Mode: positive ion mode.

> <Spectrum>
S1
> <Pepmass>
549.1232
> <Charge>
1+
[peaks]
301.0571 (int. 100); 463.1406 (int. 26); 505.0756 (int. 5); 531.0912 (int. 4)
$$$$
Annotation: Ion formula C25H25O14+; adduct and structure open. This scan alone may not settle the call. Observed at 3052 s. Energy setting: 35.

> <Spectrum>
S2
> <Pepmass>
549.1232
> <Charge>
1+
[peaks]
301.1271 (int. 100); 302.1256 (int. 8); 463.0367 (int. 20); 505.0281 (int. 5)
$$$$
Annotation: Ion formula C25H25O14+; adduct and structure open. This scan alone may not settle the call. Observed at 3052 s. Energy setting: 35.

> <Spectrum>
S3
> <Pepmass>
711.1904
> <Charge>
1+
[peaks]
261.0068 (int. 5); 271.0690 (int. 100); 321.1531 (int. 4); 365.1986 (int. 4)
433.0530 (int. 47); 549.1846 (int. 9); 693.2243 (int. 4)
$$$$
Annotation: Tentative formulas, best first: C34H32N4NaO12+ (score 0.14, explains 89%). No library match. Observed at 3052 s. Energy setting: 35.

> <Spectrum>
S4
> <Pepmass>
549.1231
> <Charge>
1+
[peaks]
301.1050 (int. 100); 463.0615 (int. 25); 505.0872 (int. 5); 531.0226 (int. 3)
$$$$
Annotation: Ion formula C25H25O14+; adduct and structure open. This scan alone may not settle the call. Observed at 3054 s. Energy setting: 35.

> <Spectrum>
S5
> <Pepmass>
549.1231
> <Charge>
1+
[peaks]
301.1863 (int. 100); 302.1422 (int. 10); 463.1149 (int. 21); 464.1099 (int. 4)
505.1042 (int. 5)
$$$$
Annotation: Ion formula C25H25O14+; adduct and structure open. This scan alone may not settle the call. Much of the strong signal is not assigned to this ion. Observed at 3054 s. Energy setting: 35.

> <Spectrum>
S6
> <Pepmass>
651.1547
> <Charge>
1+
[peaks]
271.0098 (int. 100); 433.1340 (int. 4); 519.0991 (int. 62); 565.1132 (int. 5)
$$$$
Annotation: Ion formula C29H31O17+; adduct and structure open. This scan alone may not settle the call. Observed at 3055 s. Energy setting: 35.

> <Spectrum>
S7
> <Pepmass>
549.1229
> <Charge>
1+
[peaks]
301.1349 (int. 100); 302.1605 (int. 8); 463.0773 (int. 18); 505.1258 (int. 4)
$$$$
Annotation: Ion formula C25H25O14+; adduct and structure open. This scan alone may not settle the call. Much of the strong signal is not assigned to this ion. Observed at 3055 s. Energy setting: 35.

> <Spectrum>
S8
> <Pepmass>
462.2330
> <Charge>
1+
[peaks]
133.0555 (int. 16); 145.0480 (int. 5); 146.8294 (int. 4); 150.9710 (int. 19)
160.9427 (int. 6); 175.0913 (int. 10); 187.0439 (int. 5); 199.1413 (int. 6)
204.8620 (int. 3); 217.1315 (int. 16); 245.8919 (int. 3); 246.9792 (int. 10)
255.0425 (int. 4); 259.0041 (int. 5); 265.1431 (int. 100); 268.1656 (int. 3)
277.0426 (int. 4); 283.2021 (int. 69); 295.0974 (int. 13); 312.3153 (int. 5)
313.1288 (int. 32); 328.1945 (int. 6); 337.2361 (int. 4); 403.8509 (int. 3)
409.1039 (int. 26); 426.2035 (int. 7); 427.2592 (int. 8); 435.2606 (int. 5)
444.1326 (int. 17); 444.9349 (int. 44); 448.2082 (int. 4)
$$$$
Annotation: Best ion formula, uncertain: C21H36NO10+. Much of the strong signal is not assigned to this ion. Observed at 3056 s. Energy setting: 35.

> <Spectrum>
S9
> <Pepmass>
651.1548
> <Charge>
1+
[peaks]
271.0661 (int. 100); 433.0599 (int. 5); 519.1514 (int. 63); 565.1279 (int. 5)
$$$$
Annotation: Ion formula C29H31O17+; adduct and structure open. This scan alone may not settle the call. Observed at 3057 s. Energy setting: 35.

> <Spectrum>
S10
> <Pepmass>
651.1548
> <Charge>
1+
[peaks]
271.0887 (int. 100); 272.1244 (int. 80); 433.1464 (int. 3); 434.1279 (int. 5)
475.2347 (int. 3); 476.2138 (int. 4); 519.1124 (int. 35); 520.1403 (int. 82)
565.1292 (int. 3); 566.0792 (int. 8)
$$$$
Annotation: Neutral losses: C5H8O4 to 519.1124. Ion formula C29H31O17+; adduct and structure open. This scan alone may not settle the call. Observed at 3057 s. Energy setting: 35.

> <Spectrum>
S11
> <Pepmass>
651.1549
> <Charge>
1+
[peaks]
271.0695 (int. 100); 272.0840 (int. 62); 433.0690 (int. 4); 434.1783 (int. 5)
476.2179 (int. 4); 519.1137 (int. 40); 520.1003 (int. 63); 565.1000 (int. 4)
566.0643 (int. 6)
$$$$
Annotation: Neutral losses: C5H8O4 to 519.1137. Ion formula C29H31O17+; adduct and structure open. This scan alone may not settle the call. Observed at 3059 s. Energy setting: 35.

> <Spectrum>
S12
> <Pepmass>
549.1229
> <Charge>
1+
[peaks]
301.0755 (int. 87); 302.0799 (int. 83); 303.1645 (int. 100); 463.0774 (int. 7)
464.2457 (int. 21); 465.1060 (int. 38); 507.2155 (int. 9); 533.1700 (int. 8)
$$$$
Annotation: Best ion formula, uncertain: C25H25O14+. Observed at 3059 s. Energy setting: 35.
Candidates for C25H24O14 [M+H]+, with the chance of each: COc1c(OC2OC(COC(=O)CC(=O)O)C(O)C(O)C2O)cc2oc(-c3ccc(O)cc3)cc(=O)c2c1O (16%); COc1ccc(-c2coc3cc(OC4OC(COC(=O)CC(=O)O)C(O)C(O)C4O)cc(O)c3c2=O)cc1O (6%); COc1c(OC2OC(COC(=O)CC(=O)O)C(O)C(O)C2O)cc2occ(-c3ccc(O)cc3)c(=O)c2c1O (5%); none of these (73%)

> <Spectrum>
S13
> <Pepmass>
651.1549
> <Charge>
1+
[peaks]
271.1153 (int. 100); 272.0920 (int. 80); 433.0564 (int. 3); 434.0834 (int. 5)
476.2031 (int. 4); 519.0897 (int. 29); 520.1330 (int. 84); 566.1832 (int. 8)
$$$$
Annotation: Ion formula C29H31O17+; adduct and structure open. This scan alone may not settle the call. Observed at 3060 s. Energy setting: 35.

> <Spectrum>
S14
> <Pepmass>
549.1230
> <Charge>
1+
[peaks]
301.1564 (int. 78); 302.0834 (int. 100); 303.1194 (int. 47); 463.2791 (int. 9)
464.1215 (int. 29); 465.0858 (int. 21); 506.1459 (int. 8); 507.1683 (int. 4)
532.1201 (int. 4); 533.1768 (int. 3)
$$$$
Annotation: Ion formula C25H25O14+; adduct and structure open. This scan alone may not settle the call. Observed at 3061 s. Energy setting: 35.

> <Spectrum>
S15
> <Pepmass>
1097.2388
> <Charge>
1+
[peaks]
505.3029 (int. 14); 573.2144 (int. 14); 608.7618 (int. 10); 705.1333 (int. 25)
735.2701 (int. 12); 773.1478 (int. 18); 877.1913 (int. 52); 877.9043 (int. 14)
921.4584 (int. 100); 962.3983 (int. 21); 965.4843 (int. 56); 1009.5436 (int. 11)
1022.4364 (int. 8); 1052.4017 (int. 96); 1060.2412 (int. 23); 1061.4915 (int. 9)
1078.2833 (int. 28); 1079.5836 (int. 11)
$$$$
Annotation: Best ion formula, uncertain: C50H49O28+. This ion alone may not settle the call. Much of the strong signal is not assigned to this ion. Observed at 3061 s. Energy setting: 35.

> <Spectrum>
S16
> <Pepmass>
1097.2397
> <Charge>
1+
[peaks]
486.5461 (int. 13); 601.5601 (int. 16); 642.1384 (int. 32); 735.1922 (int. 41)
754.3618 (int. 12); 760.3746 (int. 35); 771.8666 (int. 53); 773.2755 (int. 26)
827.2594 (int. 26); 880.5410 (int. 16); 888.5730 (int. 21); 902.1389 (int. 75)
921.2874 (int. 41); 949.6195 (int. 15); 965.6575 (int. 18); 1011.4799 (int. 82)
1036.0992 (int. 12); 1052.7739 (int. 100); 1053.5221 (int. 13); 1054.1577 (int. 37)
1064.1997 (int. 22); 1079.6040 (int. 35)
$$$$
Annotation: Best ion formula, uncertain: C50H49O28+. This ion alone may not settle the call. Much of the strong signal is not assigned to this ion. Observed at 3062 s. Energy setting: 35.

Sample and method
Listed for the study as a whole: Petroselinum crispum, blank sample
Mass spectrometer: LTQ-FT (Thermo Fisher Scientific)
Sample metadata: organism: Petroselinum crispum; treatment: greenhouse grown; cultivar: Paramount
Title: LC-MS analysis of parsley
